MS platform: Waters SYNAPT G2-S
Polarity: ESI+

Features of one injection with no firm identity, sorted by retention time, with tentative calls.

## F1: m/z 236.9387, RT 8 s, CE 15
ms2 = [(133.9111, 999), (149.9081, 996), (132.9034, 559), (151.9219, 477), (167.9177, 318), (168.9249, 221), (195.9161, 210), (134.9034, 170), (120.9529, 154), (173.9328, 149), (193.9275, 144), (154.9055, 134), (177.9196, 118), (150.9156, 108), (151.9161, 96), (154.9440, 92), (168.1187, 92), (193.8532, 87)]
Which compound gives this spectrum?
Likely inorganic or metal-containing ion.

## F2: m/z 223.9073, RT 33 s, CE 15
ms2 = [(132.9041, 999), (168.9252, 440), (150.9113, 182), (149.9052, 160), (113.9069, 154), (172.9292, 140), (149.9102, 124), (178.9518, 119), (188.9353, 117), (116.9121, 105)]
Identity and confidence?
Likely inorganic or metal-containing ion. This scan alone may not settle the call.

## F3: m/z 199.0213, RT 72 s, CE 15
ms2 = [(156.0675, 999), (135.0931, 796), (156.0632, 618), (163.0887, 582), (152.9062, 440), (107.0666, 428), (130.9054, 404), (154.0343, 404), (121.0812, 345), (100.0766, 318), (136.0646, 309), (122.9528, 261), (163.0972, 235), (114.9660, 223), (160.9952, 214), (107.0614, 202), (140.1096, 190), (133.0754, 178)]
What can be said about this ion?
Unassigned. The spectrum may be mixed.

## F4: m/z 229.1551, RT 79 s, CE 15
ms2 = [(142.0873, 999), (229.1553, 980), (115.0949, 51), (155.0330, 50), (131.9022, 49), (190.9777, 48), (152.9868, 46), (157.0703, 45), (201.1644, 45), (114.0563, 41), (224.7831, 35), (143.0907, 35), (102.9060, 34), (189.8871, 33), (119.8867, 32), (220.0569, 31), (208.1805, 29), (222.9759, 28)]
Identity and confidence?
[M]+ of C11H21N2O3; best candidate, uncertain: Tmap, CC(C(=O)N1CCCC1C(=O)[O-])[N+](C)(C)C. This scan alone may not settle the call.
Ranked candidates for C11H20N2O3 [M]+: Tmap, CC(C(=O)N1CCCC1C(=O)[O-])[N+](C)(C)C, p=63%; something else, p=37%
Fragment ions: m/z 229.1553 C11H21N2O3+ (precursor); m/z 142.0873 C7H12NO2+ (loss of C4H9NO); m/z 114.0563 C5H8NO2+

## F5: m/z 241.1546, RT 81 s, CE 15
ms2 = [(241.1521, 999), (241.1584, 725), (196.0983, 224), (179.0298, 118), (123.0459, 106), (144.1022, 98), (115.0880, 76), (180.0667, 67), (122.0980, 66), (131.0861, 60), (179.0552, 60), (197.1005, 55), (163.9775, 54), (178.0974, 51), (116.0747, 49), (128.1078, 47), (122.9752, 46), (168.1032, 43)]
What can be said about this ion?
Tentative composition C12H21N2O3+. This scan alone may not settle the call.

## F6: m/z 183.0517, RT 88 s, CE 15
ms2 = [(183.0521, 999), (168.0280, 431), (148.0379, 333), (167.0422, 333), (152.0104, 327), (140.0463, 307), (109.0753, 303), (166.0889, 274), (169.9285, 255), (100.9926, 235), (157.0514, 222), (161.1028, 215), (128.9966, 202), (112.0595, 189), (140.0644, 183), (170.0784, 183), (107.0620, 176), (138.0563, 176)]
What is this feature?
Tentative composition C6H7N4O3+. Some main peaks are unassigned, so the spectrum may be mixed.

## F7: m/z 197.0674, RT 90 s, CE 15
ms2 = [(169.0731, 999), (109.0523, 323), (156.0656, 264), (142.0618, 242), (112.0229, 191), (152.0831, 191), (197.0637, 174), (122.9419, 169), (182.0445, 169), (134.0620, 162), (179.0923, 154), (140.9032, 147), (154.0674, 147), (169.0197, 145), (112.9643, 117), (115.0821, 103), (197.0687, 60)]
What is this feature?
Ion formula C7H9N4O3+; adduct and structure open. This scan alone may not settle the call.
Ranked candidates for C7H8N4O3 [M+H]+: 1,3-dimethyluric acid, Cn1c(=O)c2[nH]c(=O)[nH]c2n(C)c1=O, p=30%; 1,9-dimethyluric acid, Cn1c(=O)[nH]c2c([nH]c(=O)n2C)c1=O, p=23%; 1,7-dimethyluric acid, Cn1c(=O)[nH]c2[nH]c(=O)n(C)c2c1=O, p=13%; something else, p=34%
Fragment ions: m/z 197.0687 C7H9N4O3+ (precursor); m/z 169.0731 C6H9N4O2+ (loss of CO); m/z 142.0618 C5H8N3O2+ (loss of C2HNO)

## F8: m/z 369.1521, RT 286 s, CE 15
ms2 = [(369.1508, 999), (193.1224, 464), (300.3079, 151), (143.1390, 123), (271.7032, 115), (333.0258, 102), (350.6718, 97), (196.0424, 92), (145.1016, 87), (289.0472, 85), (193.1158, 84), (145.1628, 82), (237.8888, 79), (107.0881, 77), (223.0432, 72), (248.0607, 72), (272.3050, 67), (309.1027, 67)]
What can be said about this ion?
Tentative composition C16H26NaO8+. This scan alone may not settle the call.

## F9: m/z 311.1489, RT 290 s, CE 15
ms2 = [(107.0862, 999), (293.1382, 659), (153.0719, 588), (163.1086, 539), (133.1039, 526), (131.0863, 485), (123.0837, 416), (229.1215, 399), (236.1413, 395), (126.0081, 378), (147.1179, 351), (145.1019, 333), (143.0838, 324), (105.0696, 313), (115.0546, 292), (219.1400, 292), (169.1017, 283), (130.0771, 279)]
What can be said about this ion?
Ion formula C16H23O6+; adduct and structure open. Some main peaks are unassigned, so the spectrum may be mixed.

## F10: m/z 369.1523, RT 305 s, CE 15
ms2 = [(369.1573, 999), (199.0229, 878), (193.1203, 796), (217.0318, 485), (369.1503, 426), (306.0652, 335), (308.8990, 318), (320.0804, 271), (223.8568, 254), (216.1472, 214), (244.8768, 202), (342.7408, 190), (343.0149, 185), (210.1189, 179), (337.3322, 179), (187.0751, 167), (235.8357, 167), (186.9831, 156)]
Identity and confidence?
Tentative composition C16H26NaO8+.

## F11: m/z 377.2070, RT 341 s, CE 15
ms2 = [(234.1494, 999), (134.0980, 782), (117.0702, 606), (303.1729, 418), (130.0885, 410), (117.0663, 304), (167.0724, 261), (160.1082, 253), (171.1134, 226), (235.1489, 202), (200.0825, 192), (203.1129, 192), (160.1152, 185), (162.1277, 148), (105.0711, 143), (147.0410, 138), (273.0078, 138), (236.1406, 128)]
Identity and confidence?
[M+H]+ of C20H28N2O5; probably Enalapril, CCOC(=O)C(CCc1ccccc1)NC(C)C(=O)N1CCCC1C(=O)O or a near isomer. Likely class: Carboxylic acids and derivatives.
Ranked candidates for C20H28N2O5 [M+H]+: Enalapril, CCOC(=O)C(CCc1ccccc1)NC(C)C(=O)N1CCCC1C(=O)O, p=79%; CCOC(=O)C(CCc1ccccc1)NC(C)C(=O)OC(=O)C1CCCN1, p=4%; something else, p=17%
Fragment ions: m/z 303.1729 C17H23N2O3+ (loss of C3H6O2); m/z 235.1489 C18H19+; m/z 234.1494 C14H20NO2+; m/z 171.1134 C8H15N2O2+; m/z 162.1277 C11H16N+; m/z 147.0410 C4H7N2O4+; m/z 134.0980 C9H12N+; m/z 117.0702 C9H9+; m/z 117.0663 C4H9N2O2+; m/z 105.0711 C8H9+

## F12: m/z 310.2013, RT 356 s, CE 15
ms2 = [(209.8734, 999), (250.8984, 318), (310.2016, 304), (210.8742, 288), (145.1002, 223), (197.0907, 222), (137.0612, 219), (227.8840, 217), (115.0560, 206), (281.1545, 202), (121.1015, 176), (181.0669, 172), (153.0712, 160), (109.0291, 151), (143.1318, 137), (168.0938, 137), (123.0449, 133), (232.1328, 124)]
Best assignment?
Tentative composition C17H28NO4+. This scan alone may not settle the call. Some main peaks are unassigned, so the spectrum may be mixed.

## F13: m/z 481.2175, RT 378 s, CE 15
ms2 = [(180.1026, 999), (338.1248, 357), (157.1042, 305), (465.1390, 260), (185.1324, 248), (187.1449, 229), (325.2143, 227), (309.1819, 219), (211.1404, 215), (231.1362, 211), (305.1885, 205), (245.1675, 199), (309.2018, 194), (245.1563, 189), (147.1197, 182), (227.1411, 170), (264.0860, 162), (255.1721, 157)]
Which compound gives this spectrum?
Tentative composition C23H33N2O9+. This ion alone may not settle the call.
Fragment ions: m/z 338.1248 C16H20NO7+; m/z 309.1819 C16H25N2O4+; m/z 264.0860 C13H14NO5+; m/z 255.1721 C13H23N2O3+; m/z 227.1411 C11H19N2O3+; m/z 187.1449 C9H19N2O2+; m/z 185.1324 C14H17+; m/z 180.1026 C10H14NO2+

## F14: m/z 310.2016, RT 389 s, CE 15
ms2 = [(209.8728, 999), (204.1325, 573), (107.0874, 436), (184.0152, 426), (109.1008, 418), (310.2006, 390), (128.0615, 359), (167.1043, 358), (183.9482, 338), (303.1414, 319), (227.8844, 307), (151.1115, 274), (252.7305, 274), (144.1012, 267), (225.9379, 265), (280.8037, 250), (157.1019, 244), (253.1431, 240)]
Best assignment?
Tentative composition C17H28NO4+. This scan alone may not settle the call. Some main peaks are unassigned, so the spectrum may be mixed.

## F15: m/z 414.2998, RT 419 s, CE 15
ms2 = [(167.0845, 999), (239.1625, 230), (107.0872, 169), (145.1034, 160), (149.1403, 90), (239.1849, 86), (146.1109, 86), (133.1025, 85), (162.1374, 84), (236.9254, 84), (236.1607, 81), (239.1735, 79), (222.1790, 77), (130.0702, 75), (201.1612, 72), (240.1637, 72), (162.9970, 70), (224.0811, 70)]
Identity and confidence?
Tentative composition C26H40NO3+.
Fragment ions: m/z 239.1625 C14H23O3+; m/z 167.0845 C13H11+; m/z 133.1025 C10H13+

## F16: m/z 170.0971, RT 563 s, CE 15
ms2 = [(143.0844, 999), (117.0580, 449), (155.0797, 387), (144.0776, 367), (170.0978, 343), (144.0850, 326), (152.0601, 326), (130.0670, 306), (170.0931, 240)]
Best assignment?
Tentative composition C12H12N+.

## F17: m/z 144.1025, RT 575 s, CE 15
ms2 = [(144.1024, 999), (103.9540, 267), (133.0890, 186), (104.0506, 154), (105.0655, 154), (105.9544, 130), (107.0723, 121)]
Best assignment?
Tentative composition C7H14NO2+. The spectrum may be mixed.

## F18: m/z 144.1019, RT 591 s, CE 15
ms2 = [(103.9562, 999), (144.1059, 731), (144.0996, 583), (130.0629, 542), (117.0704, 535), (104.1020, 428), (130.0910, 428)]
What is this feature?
Tentative composition C7H14NO2+. Some main peaks are unassigned, so the spectrum may be mixed. The spectrum may be mixed.

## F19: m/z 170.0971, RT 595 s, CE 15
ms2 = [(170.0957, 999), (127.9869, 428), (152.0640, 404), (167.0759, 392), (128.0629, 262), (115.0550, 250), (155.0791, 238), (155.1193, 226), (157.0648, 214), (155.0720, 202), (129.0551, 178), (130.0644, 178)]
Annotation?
Ion formula C12H12N+; adduct and structure open. This scan alone may not settle the call.

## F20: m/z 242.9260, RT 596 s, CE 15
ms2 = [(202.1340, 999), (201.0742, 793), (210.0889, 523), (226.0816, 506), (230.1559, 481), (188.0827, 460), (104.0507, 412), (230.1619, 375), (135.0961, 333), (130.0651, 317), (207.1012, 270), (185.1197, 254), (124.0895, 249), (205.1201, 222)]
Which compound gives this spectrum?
Unknown. The spectrum may be mixed.

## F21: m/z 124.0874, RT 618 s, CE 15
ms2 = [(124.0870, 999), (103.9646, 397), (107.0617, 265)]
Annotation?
Ion formula C6H10N3+; adduct and structure open. This scan alone may not settle the call.

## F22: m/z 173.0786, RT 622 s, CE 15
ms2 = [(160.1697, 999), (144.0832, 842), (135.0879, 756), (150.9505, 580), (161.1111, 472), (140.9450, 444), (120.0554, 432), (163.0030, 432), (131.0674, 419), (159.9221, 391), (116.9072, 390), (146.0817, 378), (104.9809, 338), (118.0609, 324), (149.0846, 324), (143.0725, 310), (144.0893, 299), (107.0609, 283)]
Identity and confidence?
Neutral losses: C2H2O to 131.0674.

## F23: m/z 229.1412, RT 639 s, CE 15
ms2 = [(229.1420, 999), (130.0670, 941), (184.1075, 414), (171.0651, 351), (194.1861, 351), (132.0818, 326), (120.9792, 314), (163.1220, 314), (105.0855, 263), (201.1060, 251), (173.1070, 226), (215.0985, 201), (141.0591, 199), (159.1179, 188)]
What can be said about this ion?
No annotation.

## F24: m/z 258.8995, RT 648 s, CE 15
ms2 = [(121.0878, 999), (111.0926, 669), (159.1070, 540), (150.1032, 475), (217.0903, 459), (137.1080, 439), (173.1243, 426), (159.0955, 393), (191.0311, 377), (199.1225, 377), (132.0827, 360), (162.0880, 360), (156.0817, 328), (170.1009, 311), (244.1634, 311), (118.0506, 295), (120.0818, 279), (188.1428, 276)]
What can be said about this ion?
Not annotated. The spectrum may be mixed.

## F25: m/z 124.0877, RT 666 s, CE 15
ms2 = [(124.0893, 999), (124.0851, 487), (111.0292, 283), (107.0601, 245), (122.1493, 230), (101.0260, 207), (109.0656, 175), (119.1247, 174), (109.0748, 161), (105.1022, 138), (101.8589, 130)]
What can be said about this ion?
Ion formula C6H10N3+; adduct and structure open. This scan alone may not settle the call.
